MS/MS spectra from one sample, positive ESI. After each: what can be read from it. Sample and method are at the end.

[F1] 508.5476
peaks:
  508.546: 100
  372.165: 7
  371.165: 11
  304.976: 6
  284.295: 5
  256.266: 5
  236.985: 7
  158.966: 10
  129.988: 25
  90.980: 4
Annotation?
Reads as inorganic or metal-containing ion. Observed at 12.0 min.

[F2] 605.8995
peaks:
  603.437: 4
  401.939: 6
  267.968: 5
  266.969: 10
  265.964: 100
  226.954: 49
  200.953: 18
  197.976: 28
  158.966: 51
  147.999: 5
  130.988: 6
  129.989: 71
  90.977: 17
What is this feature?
Reads as inorganic or metal-containing ion. Observed at 11.9 min.

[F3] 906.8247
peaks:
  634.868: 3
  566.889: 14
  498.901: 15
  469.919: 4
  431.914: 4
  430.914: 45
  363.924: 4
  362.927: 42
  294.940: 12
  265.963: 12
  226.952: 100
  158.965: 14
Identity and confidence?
Likely salt cluster ion: C13H13O26Na14+. Observed at 11.9 min.

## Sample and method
Organism or sample type: Mus musculus
MS platform: impact
Preparation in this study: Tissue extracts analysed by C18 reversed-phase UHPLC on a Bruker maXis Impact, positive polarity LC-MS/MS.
Treatment: Candida colonization
Material: vagina
Method: C18 RP-UHPLC positive maXis Impact
